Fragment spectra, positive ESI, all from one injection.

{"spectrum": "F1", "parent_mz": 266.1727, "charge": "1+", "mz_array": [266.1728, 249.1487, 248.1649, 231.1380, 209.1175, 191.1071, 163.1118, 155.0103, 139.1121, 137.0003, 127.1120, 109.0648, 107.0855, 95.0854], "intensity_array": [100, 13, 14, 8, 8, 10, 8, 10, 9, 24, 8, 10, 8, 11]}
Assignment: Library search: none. No formula scored well. By mass alone: 139.1121 C9H15O+, 127.1120 C8H15O+, 95.0854 C7H11+. Eluted at 229 s.

{"spectrum": "F2", "parent_mz": 453.1437, "charge": "1+", "mz_array": [265.1049, 236.1012, 235.0978, 209.0788, 208.0957, 207.0920, 206.0841, 201.0430, 192.0688, 190.0654, 180.0809, 178.0780, 153.0699, 125.0964], "intensity_array": [7, 7, 69, 28, 11, 100, 10, 7, 4, 23, 17, 6, 6, 8], "ann": ["C10H13N6O3+", "", "C14H11N4+", "C7H9N6O2+", "", "C14H11N2+", "C14H10N2+•", "C8H10ClN2O2+", "", "C14H8N+", "C13H10N+", "", "C12H9+", "C8H13O+"]}
Assignment: Ion C22H22ClN6O3+, likely [M+H]+ of C22H21ClN6O3; structure open. Eluted at 229 s.
Possible structures for C22H21ClN6O3 [M+H]+ (probability): CC(O)CCc1nc(Cl)c(C(=O)O)n1Cc1ccc(-c2ccccc2-c2nn[nH]n2)cc1 (in silico): 9% | CCCC(O)c1nc(Cl)c(C(=O)O)n1Cc1ccc(-c2ccccc2-c2nn[nH]n2)cc1 (in silico): 3% | something else: 88%

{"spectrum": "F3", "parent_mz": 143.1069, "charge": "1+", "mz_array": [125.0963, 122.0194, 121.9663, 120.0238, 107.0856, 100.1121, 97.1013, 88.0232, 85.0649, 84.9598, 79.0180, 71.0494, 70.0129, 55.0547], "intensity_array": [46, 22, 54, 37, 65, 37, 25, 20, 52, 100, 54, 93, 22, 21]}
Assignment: Ion formula probably C8H15O2+. Much of the strong signal is not assigned to this ion. Eluted at 229 s.

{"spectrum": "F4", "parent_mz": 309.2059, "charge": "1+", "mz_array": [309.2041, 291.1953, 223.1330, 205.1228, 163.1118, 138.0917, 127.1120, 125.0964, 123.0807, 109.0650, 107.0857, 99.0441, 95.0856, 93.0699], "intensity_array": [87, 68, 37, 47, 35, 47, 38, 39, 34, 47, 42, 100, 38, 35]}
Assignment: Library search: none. No formula scored well. Neutral losses: H2O to 291.1953. By mass alone: 163.1118 C11H15O+, 127.1120 C8H15O+, 125.0964 C8H13O+, 123.0807 C8H11O+, 109.0650 C7H9O+, 107.0857 C8H11+, 99.0441 C5H7O2+, 95.0856 C7H11+, 93.0699 C7H9+. Eluted at 230 s.

{"spectrum": "F5", "parent_mz": 480.2802, "charge": "1+", "mz_array": [445.2435, 399.2386, 275.1493, 245.1385, 227.1278, 189.1126, 173.1176, 155.1068, 125.0963, 109.1013, 107.0858, 104.1071, 97.1012, 67.0545], "intensity_array": [36, 10, 34, 51, 100, 36, 32, 35, 43, 35, 11, 18, 34, 17], "ann": ["C22H37O9+", "C21H35O7+", "C13H23O6+", "C12H21O5+", "C12H19O4+", "C9H17O4+", "C9H17O3+", "C9H15O2+", "C8H13O+", "C8H13+", "C8H11+", "", "C7H13+", "C5H7+"]}
Assignment: Ion formula probably C22H42NO10+. Eluted at 230 s.

{"spectrum": "F6", "parent_mz": 448.2541, "charge": "1+", "mz_array": [413.2169, 245.1384, 243.1228, 228.1313, 227.1279, 189.1125, 187.0968, 171.1017, 151.0756, 141.0914, 125.0964, 123.0807, 97.1013, 81.0701], "intensity_array": [22, 25, 18, 14, 100, 22, 11, 10, 9, 9, 23, 35, 15, 11], "ann": ["C21H33O8+", "C12H21O5+", "C12H19O5+", "", "C12H19O4+", "C9H17O4+", "C9H15O4+", "C9H15O3+", "C9H11O2+", "C8H13O2+", "C8H13O+", "C8H11O+", "C7H13+", "C6H9+"]}
Assignment: Ion formula probably C21H38NO9+. Eluted at 231 s.

{"spectrum": "F7", "parent_mz": 427.2309, "charge": "1+", "mz_array": [427.2305, 267.1204, 239.1260, 217.1434, 211.0944, 183.1018, 125.0962, 107.0856, 99.0442, 97.1012, 95.0856, 83.0857, 81.0700, 59.0496], "intensity_array": [100, 13, 8, 14, 28, 12, 16, 11, 11, 7, 8, 8, 9, 40], "ann": ["C20H36NaO8+ (precursor)", "C12H20NaO5+", "C11H20NaO4+", "C11H21O4+", "C9H16NaO4+", "C10H15O3+", "C8H13O+", "C8H11+", "C5H7O2+", "C7H13+", "C7H11+", "C6H11+", "C6H9+", "C3H7O+"]}
Assignment: Ion formula probably C20H36NaO8+. Eluted at 231 s.

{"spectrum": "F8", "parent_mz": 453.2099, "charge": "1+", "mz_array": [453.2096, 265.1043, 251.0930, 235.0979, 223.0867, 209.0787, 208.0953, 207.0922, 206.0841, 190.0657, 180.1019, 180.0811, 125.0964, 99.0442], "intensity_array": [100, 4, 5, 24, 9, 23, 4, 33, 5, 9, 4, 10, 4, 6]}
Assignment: The ion is C21H34NaO9+. This scan alone may not settle the call. Eluted at 232 s.

{"spectrum": "F9", "parent_mz": 401.2165, "charge": "1+", "mz_array": [401.2174, 227.1278, 213.1121, 189.1124, 175.0969, 157.0862, 125.0963, 111.0806, 107.0858, 99.0441, 97.1013, 83.0857, 71.0496, 55.0547], "intensity_array": [25, 37, 34, 33, 45, 19, 65, 43, 26, 20, 48, 100, 18, 37], "ann": ["C20H33O8+ (precursor)", "C12H19O4+", "C11H17O4+", "C9H17O4+", "C8H15O4+", "C8H13O3+", "C8H13O+", "C7H11O+", "C8H11+", "C5H7O2+", "C7H13+", "C6H11+", "C4H7O+", "C4H7+"]}
Assignment: Ion formula probably C20H33O8+. Eluted at 232 s.

{"spectrum": "F10", "parent_mz": 330.2631, "charge": "1+", "mz_array": [277.2159, 173.1176, 155.1069, 149.0598, 125.0964, 123.0807, 121.1014, 109.1013, 107.0856, 95.0856, 93.0699, 83.0856, 81.0700, 67.0546], "intensity_array": [67, 72, 59, 67, 47, 55, 62, 91, 77, 75, 66, 42, 100, 65], "ann": ["C18H29O2+", "C9H17O3+", "C9H15O2+", "C9H9O2+", "C8H13O+", "C8H11O+", "C9H13+", "C8H13+", "C8H11+", "C7H11+", "C7H9+", "C6H11+", "C6H9+", "C5H7+"]}
Assignment: Ion C18H36NO4+, likely [M+NH4]+ of C18H32O4; structure open. Eluted at 233 s.

{"spectrum": "F11", "parent_mz": 405.2477, "charge": "1+", "mz_array": [387.2377, 245.1383, 227.1279, 217.1435, 189.1124, 171.1016, 153.0912, 125.0963, 107.0856, 97.1012, 83.0856, 81.0700, 67.0545, 55.0547], "intensity_array": [48, 39, 44, 34, 62, 27, 18, 100, 25, 72, 24, 21, 14, 28], "ann": ["C20H35O7+", "C12H21O5+", "C12H19O4+", "C11H21O4+", "C9H17O4+", "C9H15O3+", "C9H13O2+", "C8H13O+", "C8H11+", "C7H13+", "C6H11+", "C6H9+", "C5H7+", "C4H7+"]}
Assignment: Ion formula probably C20H37O8+. Eluted at 234 s.

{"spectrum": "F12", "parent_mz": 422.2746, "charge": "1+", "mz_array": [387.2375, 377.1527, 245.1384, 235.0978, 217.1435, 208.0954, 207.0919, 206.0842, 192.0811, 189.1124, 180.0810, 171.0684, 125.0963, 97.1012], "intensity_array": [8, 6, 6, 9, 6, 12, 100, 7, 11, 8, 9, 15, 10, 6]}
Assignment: The ion is C20H40NO8+. This scan alone may not settle the call. Much of the strong signal is not assigned to this ion. Eluted at 234 s.

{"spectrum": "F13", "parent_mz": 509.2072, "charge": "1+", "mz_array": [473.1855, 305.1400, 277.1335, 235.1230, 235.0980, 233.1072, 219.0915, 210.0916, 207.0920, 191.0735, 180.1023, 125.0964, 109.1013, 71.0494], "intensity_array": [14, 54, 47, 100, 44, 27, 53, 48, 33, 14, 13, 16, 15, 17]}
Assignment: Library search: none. No formula scored well. Neutral losses: 2 H2O to 473.1855. By mass alone: 125.0964 C8H13O+, 109.1013 C8H13+, 71.0494 C4H7O+. Eluted at 235 s.

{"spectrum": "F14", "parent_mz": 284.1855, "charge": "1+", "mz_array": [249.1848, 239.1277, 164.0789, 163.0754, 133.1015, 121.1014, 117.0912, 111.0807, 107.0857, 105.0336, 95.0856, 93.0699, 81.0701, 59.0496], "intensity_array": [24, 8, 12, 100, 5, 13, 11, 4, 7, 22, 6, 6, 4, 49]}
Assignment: Ion C15H26NO4+, likely [M+NH4]+ of C15H22O4; structure open. Much of the strong signal is not assigned to this ion. Eluted at 235 s.

{"spectrum": "F15", "parent_mz": 611.3449, "charge": "1+", "mz_array": [319.1657, 294.1891, 293.1859, 276.1785, 275.1754, 233.1650, 194.0817, 180.1022, 169.1053, 168.1021, 151.0948, 150.0915, 126.0915, 108.0808], "intensity_array": [2, 6, 35, 2, 15, 3, 5, 17, 8, 100, 3, 40, 6, 19], "ann": ["", "", "C16H25N2O3+", "", "C16H23N2O2+", "", "C10H12NO3+", "C10H14NO2+", "", "C9H14NO2+", "", "C9H12NO+", "C7H12NO+", "C7H10N+"]}
Assignment: Ion formula probably C33H47N4O7+. Class: Tetrapyrroles and derivatives. Eluted at 236 s.

{"spectrum": "F16", "parent_mz": 325.1996, "charge": "1+", "mz_array": [325.1987, 289.1799, 149.0599, 137.0964, 123.0807, 109.1012, 109.0649, 107.0856, 99.0442, 95.0857, 88.0758, 83.0494, 81.0701, 59.0496], "intensity_array": [85, 19, 100, 23, 26, 19, 19, 23, 28, 24, 55, 20, 30, 21], "ann": ["C16H30NaO5+ (precursor)", "", "C9H9O2+", "C9H13O+", "C8H11O+", "C8H13+", "C7H9O+", "C8H11+", "C5H7O2+", "C7H11+", "", "C5H7O+", "C6H9+", "C3H7O+"]}
Assignment: Ion C16H30NaO5+, likely [M+Na]+ of C16H30O5; structure open. Another ion of the same compound would help confirm this. Eluted at 236 s.

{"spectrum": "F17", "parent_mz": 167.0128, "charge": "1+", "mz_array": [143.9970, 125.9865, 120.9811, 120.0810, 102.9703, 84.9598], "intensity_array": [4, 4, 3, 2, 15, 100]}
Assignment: Likely inorganic or metal-containing ion. Eluted at 238 s.

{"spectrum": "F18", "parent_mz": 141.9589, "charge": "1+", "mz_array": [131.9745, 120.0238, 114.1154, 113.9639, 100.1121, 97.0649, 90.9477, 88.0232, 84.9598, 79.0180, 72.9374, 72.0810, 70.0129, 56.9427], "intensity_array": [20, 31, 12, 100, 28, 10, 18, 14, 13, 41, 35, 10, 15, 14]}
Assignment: Probably not a sample metabolite as such: iron adduct ion, FeC3H4NO2+. Eluted at 239 s.

{"spectrum": "F19", "parent_mz": 420.2603, "charge": "1+", "mz_array": [385.2220, 245.1384, 227.1279, 215.1274, 207.0919, 192.0810, 189.1124, 169.0527, 168.1099, 167.1067, 149.0598, 141.0915, 125.0963, 95.0855], "intensity_array": [36, 24, 48, 20, 100, 31, 14, 23, 17, 21, 25, 15, 14, 38], "ann": ["C20H33O7+", "C12H21O5+", "C12H19O4+", "C11H19O4+", "", "C14H10N+", "C9H17O4+", "C11H7NO+•", "", "C10H15O2+", "C9H9O2+", "C8H13O2+", "C8H13O+", "C7H11+"]}
Assignment: Ion formula probably C20H38NO8+. This scan alone may not settle the call. Eluted at 239 s.

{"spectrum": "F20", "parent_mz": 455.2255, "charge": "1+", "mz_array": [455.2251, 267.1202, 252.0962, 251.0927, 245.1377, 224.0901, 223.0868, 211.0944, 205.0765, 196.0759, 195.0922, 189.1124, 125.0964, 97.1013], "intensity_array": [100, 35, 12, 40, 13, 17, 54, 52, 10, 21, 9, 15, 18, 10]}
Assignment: Ion formula probably C21H36NaO9+. This scan alone may not settle the call. Eluted at 240 s.

{"spectrum": "F21", "parent_mz": 192.1385, "charge": "1+", "mz_array": [192.1386, 174.1280, 170.9733, 150.1280, 141.9706, 135.1171, 135.0442, 133.1015, 128.0195, 122.0966, 120.0526, 119.0494, 110.0088, 105.0699], "intensity_array": [100, 17, 10, 5, 4, 11, 5, 5, 28, 20, 5, 57, 5, 4], "ann": ["C12H18NO+ (precursor)", "C12H16N+", "", "C10H16N+", "", "C10H15+", "", "C10H13+", "", "C8H12N+", "", "C8H7O+", "", "C8H9+"]}
Assignment: Ion C12H18NO+, likely [M+H]+ of C12H17NO; structure open. Eluted at 240 s.
Possible structures for C12H17NO [M+H]+ (probability): DEET, CCN(CC)C(=O)c1cccc(C)c1: 28% | N,N-diethyl-4-methylbenzamide, CCN(CC)C(=O)c1ccc(C)cc1: 8% | something else: 64%

{"spectrum": "F22", "parent_mz": 303.1697, "charge": "1+", "mz_array": [303.1697, 285.1595, 244.1525, 243.1492, 180.1021, 166.0865, 148.0757, 124.0757, 123.0439, 112.0756, 95.0854, 90.9767, 86.0963, 81.0699], "intensity_array": [100, 6, 20, 96, 22, 13, 7, 7, 7, 7, 7, 14, 6, 5], "ann": ["C17H23N2O3+ (precursor)", "C17H21N2O2+", "", "C15H19N2O+", "C10H14NO2+", "C9H12NO2+", "C9H10NO+", "C7H10NO+", "C7H7O2+", "C6H10NO+", "C7H11+", "", "C5H12N+", "C6H9+"]}
Assignment: Tentatively CCC1=C(C)C(=O)NC1=Cc1[nH]c(C)c(CCC(=O)O)c1C or a related isomer (C17H22N2O3, [M+H]+). Class: Tetrapyrroles and derivatives. Eluted at 241 s.
Possible structures for C17H22N2O3 [M+H]+ (probability): CCC1=C(C)C(=O)NC1=Cc1[nH]c(C)c(CCC(=O)O)c1C: 28% | CCC1=C(CC)C(=Cc2[nH]cc(CCC(=O)O)c2C)NC1=O: 5% | CCC1=C(C)C(=O)NC1=Cc1cc(C)c(CCCC(=O)O)[nH]1: 4% | something else: 63%

{"spectrum": "F23", "parent_mz": 500.3799, "charge": "1+", "mz_array": [233.1752, 183.1017, 175.1331, 127.0757, 118.0944, 117.0911, 115.0751, 99.0804, 99.0443, 93.0701, 81.0700, 60.0529, 59.0496, 57.0340], "intensity_array": [5, 4, 17, 3, 4, 31, 3, 3, 6, 4, 4, 4, 100, 6], "ann": ["C12H25O4+", "", "C9H19O3+", "", "", "C6H13O2+", "", "", "C5H7O2+", "C7H9+", "", "", "C3H7O+", "C3H5O+"]}
Assignment: Tentatively PPG (8), CC(O)COC(C)COC(C)COC(C)COC(C)COC(C)COC(C)COC(C)CO (C24H50O9, [M+NH4]+). Eluted at 241 s.
Possible structures for C24H50O9 [M+NH4]+ (probability): PPG (8), CC(O)COC(C)COC(C)COC(C)COC(C)COC(C)COC(C)COC(C)CO: 57% | CC(O)COC(C)COC(C)COC(C)COCC(C)OCC(C)OCC(C)OCC(C)O: 8% | something else: 35%

{"spectrum": "F24", "parent_mz": 323.1838, "charge": "1+", "mz_array": [323.1829, 306.2063, 289.1798, 207.1385, 149.0599, 135.0808, 134.0968, 125.0962, 123.0807, 109.0649, 99.0441, 97.0649, 95.0856, 81.0701], "intensity_array": [100, 15, 12, 18, 36, 14, 20, 12, 16, 12, 12, 10, 10, 13], "ann": ["C16H28NaO5+ (precursor)", "", "", "C13H19O2+", "C9H9O2+", "C9H11O+", "", "C8H13O+", "C8H11O+", "C7H9O+", "C5H7O2+", "C6H9O+", "C7H11+", "C6H9+"]}
Assignment: Ion formula probably C16H28NaO5+. Another ion of the same compound would help confirm this. Eluted at 242 s.

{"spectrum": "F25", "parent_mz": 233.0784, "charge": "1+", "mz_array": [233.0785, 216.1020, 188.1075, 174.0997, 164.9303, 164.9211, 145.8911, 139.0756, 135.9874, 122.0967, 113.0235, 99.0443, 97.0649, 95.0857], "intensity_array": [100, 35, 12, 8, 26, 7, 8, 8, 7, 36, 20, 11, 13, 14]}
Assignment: The ion is C11H14NaO4+. Another ion of the same compound would help confirm this. Eluted at 242 s.

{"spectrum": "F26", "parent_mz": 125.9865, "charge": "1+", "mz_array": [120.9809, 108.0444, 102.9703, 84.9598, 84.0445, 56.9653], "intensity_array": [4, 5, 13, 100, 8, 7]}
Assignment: Probably not a sample metabolite as such: calcium adduct ion, CaC3H4NO2+. Eluted at 245 s.

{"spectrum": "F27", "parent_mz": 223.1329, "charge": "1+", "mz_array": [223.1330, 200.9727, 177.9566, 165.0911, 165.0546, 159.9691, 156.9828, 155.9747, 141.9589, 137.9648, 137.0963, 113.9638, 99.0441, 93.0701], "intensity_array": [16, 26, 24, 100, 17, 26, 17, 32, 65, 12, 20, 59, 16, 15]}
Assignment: The ion is C13H19O3+. This scan alone may not settle the call. Much of the strong signal is not assigned to this ion. Eluted at 246 s.

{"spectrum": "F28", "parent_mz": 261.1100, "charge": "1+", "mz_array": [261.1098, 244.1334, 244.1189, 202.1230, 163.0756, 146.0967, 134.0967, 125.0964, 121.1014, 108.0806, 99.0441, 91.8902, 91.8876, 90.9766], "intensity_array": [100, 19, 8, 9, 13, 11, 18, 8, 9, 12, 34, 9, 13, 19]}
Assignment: The ion is C13H18NaO4+. Another ion of the same compound would help confirm this. Eluted at 247 s.

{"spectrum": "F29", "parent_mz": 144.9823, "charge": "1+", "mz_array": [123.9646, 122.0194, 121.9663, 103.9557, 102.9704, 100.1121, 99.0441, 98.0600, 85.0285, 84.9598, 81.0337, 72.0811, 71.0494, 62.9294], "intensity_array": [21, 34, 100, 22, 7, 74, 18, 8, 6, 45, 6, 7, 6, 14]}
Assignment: Likely inorganic or metal-containing ion. This scan alone may not settle the call. Eluted at 248 s.
